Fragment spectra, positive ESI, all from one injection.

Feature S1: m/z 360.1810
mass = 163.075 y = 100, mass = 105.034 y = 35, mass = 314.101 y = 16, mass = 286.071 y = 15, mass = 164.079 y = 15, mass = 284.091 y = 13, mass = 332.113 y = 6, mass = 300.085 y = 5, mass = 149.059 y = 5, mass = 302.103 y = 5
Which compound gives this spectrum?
C20H26NO5+; most likely C20H22O5 as [M+NH4]+. No structure assigned. Class: Benzene and substituted derivatives. This scan alone may not settle the call. Observed at 2.7 min.
Possible structures for C20H22O5 [M+NH4]+ (probability): Di(propylene glycol) dibenzoate, CC(COCC(C)OC(=O)c1ccccc1)OC(=O)c1ccccc1 0.27 | 2-(2-benzoyloxypropoxy)propyl benzoate, CC(COC(=O)c1ccccc1)OCC(C)OC(=O)c1ccccc1 0.11 | 3-(3-benzoyloxypropoxy)propyl benzoate, O=C(OCCCOCCCOC(=O)c1ccccc1)c1ccccc1 0.07 | 2-(1-benzoyloxypropan-2-yloxy)propyl benzoate, CC(COC(=O)c1ccccc1)OC(C)COC(=O)c1ccccc1 0.06 | other 0.49

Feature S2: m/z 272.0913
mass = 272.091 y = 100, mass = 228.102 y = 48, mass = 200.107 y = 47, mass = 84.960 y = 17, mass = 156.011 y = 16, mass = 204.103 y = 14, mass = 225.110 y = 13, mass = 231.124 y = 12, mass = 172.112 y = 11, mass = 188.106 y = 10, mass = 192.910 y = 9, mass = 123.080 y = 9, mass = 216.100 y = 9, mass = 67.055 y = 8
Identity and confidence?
Mass differences fit CO2 to 228.102. Best ion formula, uncertain: C15H14NO4+. Observed at 2.7 min.

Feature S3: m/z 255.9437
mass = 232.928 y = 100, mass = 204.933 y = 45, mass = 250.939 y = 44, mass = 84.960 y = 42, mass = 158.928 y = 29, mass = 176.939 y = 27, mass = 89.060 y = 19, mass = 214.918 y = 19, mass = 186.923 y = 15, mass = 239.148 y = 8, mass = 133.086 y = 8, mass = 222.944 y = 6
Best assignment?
Reads as inorganic or metal-containing ion. Observed at 2.7 min.

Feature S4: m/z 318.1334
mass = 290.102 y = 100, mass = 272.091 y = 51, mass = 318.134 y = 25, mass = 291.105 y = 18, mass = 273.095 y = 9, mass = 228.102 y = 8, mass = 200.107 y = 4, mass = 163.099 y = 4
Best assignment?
Mass differences fit C2H4 to 290.102, C2H6O to 272.091. C17H20NO5+; most likely C17H19NO5 as [M+H]+. No structure assigned. Observed at 2.7 min.

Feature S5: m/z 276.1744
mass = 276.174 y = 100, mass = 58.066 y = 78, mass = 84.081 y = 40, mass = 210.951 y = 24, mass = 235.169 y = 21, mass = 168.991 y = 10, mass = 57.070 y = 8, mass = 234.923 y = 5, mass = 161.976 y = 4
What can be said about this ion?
[M+H]+ of C20H21N; best candidate, uncertain: cyclobenzaprine, CN(C)CCC=C1c2ccccc2C=Cc2ccccc21. Class: Dibenzocycloheptenes. Observed at 2.8 min.
Possible structures (probability): cyclobenzaprine, CN(C)CCC=C1c2ccccc2C=Cc2ccccc21 as [M+H]+ 0.52 | E-10-Hydroxyamitriptyline, CN(C)CCC=C1c2ccccc2CC(O)c2ccccc21 as [M+H-H2O]+ 0.12 | other 0.36

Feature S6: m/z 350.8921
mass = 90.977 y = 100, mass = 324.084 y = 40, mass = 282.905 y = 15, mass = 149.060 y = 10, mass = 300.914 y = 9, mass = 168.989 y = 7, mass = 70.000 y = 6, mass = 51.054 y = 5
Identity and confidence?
Reads as inorganic or metal-containing ion. This scan alone may not settle the call. Observed at 2.8 min.

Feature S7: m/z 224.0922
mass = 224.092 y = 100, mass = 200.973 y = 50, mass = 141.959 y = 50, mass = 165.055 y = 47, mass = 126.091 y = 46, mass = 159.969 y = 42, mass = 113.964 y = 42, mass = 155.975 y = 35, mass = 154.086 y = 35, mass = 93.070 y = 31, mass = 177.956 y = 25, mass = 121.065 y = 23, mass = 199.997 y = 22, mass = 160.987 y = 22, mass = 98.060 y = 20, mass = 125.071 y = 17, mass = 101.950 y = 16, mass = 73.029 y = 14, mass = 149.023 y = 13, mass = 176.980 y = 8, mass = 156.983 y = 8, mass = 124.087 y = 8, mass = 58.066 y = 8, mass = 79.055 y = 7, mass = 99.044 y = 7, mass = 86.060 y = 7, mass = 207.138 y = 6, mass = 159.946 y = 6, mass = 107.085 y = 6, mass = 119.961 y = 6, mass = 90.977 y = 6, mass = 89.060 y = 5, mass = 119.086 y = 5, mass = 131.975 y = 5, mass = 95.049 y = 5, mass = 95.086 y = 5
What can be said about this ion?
Best ion formula, uncertain: C11H14NO4+. This spectrum alone may not be enough to confirm it. Observed at 2.8 min.

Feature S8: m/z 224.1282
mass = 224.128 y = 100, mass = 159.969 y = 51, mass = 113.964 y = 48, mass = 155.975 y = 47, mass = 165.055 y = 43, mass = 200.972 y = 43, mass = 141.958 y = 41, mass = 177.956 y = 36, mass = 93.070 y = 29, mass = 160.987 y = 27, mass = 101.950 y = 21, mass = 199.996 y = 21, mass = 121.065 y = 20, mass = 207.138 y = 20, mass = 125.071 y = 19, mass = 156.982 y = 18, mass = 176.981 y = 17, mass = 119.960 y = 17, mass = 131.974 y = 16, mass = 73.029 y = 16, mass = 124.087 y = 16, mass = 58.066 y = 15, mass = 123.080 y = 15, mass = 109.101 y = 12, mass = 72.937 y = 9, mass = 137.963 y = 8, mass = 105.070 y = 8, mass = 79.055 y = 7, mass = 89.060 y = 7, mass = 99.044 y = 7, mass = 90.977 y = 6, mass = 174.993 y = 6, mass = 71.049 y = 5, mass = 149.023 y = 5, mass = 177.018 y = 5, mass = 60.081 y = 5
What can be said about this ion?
Mass differences fit C3H9N to 165.055. Best ion formula, uncertain: C12H18NO3+. This scan alone may not settle the call. Much of the strong signal is not assigned to this ion. Observed at 2.8 min.

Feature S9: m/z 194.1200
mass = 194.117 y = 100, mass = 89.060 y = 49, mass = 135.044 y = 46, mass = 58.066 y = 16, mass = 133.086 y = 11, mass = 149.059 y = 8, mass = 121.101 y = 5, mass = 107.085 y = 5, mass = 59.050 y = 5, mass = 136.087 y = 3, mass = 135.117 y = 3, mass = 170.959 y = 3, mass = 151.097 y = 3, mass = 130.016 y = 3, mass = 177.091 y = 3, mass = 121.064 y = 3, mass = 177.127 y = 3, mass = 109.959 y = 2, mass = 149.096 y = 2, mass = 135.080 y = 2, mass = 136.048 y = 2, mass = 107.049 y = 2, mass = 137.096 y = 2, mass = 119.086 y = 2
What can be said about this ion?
C11H16NO2+; most likely C11H15NO2 as [M+H]+. No structure assigned. Observed at 2.8 min.

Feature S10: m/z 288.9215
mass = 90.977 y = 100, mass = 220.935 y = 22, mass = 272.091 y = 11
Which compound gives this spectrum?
Reads as inorganic or metal-containing ion. Observed at 2.8 min.

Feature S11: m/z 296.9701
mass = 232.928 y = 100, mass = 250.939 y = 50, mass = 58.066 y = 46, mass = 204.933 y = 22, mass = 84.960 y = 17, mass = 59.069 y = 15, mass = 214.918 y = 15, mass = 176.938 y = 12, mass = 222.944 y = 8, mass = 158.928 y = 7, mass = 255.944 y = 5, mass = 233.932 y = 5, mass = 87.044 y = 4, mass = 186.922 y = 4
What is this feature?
Reads as inorganic or metal-containing ion. Observed at 2.8 min.

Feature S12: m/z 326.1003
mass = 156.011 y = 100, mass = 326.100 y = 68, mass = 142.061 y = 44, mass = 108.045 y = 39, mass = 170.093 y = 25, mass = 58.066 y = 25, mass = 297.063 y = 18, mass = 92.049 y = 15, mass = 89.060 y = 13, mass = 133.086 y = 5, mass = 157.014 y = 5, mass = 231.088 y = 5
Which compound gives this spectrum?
C16H17NNaO5+; most likely C16H17NO5 as [M+Na]+. No structure assigned. Another ion of the same compound would help confirm this. Observed at 2.8 min.

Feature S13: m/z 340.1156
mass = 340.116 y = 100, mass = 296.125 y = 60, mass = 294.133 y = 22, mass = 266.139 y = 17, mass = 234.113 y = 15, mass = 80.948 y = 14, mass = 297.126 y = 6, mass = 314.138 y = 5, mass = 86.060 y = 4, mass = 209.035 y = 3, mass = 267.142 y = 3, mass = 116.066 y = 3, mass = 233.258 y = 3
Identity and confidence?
Mass differences fit CO2 to 296.125. Best ion formula, uncertain: C17H19NNaO5+. Observed at 2.8 min.

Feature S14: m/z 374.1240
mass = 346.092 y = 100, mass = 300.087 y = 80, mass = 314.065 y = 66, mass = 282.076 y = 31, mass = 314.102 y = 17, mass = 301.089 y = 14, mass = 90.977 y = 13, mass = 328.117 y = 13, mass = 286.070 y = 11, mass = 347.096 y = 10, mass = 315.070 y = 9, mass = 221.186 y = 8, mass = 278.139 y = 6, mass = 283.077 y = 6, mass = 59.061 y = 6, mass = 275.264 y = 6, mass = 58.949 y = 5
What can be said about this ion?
Mass differences fit C2H4 to 346.092, CH2O2 to 328.117, C2H4O2 to 314.102. C19H20NO7+; most likely C19H19NO7 as [M+H]+. No structure assigned. Observed at 2.8 min.

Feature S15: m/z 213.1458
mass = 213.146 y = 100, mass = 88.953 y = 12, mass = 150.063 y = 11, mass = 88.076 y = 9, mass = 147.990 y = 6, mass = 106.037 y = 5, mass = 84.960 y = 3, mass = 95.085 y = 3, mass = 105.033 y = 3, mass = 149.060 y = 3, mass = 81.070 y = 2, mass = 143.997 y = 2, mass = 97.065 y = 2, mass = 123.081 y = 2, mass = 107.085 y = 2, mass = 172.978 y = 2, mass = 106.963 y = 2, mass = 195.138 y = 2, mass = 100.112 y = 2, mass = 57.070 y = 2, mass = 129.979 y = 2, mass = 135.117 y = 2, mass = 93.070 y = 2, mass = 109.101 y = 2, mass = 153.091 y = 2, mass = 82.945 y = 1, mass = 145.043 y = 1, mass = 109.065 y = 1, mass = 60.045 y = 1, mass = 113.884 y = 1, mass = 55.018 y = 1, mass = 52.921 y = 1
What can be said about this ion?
Composition C10H22NaO3+; not identified further. Another ion of the same compound would help confirm this. Observed at 2.9 min.

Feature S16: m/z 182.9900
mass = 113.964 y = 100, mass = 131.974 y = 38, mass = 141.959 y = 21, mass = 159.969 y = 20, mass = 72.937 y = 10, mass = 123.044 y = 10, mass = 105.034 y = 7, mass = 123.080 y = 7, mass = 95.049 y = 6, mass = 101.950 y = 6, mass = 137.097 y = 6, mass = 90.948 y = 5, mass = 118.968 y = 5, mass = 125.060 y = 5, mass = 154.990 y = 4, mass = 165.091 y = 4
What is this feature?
Reads as inorganic or metal-containing ion. This scan alone may not settle the call. Observed at 2.9 min.

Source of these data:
Sample origin: Homo sapiens
MS platform: Q Exactive
This injection: run type: standard; method: C18 reverse phase, positive ESI, Q Exactive; extract: ethanol-water (9:1)
